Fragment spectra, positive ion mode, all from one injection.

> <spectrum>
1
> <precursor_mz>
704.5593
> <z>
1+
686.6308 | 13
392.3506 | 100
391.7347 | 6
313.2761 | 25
Best ion formula, uncertain: C39H79NO7P+. This scan alone may not settle the call. Observed at 23.1 min.

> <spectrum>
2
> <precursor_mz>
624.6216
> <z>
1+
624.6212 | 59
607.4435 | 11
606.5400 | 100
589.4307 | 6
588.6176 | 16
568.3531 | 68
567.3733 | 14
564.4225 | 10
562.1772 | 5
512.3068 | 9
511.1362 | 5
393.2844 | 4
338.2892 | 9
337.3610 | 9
Best ion formula, uncertain: C40H80NO3+. What was isolated is the M+2 isotope of that ion. Observed at 24.7 min.

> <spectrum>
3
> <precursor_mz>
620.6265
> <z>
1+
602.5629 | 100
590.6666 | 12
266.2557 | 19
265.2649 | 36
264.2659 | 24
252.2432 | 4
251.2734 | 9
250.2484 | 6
Best ion formula, uncertain: C41H80NO2+. What was isolated is the M+2 isotope of that ion. Observed at 25.1 min.

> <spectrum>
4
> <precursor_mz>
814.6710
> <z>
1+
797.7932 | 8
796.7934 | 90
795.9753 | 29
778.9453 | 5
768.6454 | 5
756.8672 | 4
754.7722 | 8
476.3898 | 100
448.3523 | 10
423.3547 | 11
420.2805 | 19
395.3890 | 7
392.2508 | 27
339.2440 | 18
Ion formula C47H93NO7P+; adduct and structure open. This scan alone may not settle the call. Observed at 25.8 min.

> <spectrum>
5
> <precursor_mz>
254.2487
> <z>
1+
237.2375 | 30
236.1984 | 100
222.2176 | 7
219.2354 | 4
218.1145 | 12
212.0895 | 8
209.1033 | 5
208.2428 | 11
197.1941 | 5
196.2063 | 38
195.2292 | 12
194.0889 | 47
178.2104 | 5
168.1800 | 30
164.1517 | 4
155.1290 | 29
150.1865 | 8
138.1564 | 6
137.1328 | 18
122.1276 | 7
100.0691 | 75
Fragments: 196.2063 C13H26N+, 137.1328 C10H17+. Best ion formula, uncertain: C16H32NO+. Much of the strong signal is not assigned to this ion. Observed at 26.1 min.

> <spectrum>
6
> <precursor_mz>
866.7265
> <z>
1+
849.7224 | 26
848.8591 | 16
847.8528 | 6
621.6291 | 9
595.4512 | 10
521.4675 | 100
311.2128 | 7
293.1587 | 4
Ion formula C55H96NO6+; adduct and structure open. This scan alone may not settle the call. Observed at 26.5 min.

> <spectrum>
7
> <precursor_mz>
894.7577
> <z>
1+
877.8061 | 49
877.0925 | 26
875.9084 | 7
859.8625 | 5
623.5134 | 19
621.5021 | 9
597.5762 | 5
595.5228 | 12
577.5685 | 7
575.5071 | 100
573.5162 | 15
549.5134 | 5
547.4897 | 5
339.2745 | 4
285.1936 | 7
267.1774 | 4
Peaks explained: 575.5071 C37H67O4+, 547.4897 C39H63O+. Best ion formula, uncertain: C57H100NO6+. Observed at 26.9 min.

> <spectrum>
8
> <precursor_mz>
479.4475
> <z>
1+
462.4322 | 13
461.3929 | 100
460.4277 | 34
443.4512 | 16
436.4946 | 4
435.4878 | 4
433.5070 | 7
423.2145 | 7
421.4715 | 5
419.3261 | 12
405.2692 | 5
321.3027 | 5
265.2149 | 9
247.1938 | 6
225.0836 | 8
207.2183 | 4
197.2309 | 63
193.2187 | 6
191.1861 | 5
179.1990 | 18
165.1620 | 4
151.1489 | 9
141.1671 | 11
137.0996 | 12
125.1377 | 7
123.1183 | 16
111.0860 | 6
Best ion formula, uncertain: C31H59O3+. This scan alone may not settle the call. Much of the strong signal is not assigned to this ion. Observed at 27.6 min.

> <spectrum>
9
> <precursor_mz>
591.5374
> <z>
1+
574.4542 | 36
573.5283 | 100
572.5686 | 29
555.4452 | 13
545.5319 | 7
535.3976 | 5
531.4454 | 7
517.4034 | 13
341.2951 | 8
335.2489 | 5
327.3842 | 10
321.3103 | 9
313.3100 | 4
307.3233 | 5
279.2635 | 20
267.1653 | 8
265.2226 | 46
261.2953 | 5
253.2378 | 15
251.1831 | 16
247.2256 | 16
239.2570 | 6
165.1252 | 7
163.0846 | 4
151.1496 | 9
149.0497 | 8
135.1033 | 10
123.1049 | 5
Precursor loses H2O to 573.5283. Fragment formulas: 573.5283 C38H69O3+, 545.5319 C37H69O2+, 151.1496 C11H19+. Best ion formula, uncertain: C38H71O4+. Much of the strong signal is not assigned to this ion. Observed at 28.5 min.

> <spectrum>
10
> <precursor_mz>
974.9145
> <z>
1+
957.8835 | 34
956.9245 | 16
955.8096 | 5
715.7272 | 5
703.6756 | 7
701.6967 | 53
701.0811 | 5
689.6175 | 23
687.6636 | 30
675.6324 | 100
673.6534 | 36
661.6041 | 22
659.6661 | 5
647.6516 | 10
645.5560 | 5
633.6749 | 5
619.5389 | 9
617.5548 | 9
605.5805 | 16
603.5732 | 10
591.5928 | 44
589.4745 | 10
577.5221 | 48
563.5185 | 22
Fragment formulas: 675.6324 C44H83O4+, 673.6534 C45H85O3+, 577.5221 C37H69O4+. Ion formula C62H120NO6+; adduct and structure open. Observed at 29.7 min.

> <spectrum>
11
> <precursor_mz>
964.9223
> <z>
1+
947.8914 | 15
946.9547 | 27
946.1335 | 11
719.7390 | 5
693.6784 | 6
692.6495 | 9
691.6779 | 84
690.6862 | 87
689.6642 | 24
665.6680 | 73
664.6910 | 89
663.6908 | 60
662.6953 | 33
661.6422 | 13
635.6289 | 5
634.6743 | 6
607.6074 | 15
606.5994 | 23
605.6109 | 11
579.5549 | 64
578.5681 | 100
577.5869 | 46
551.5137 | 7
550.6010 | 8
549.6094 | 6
Ion formula C61H120NO6+; adduct and structure open. What was isolated is the M+2 isotope of that ion. Observed at 30.0 min.

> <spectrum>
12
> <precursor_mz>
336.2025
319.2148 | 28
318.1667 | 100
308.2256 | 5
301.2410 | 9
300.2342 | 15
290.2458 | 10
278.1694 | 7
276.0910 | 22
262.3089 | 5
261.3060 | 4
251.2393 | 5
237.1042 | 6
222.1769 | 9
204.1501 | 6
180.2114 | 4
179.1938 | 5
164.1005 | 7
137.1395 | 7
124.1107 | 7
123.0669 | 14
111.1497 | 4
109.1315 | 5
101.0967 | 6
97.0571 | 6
By mass alone: 123.0669 C5H7N4+, 101.0967 C6H13O+. No confident formula. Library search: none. Observed at 33.6 min.

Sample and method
Organism: Homo sapiens
Instrument: LTQ Orbitrap Velos
Material: cells
Time: 24 h
Treatment: SARS-CoV-2 infection (USA-WA1/2020)
Strain: HEK293T-ACE2
Data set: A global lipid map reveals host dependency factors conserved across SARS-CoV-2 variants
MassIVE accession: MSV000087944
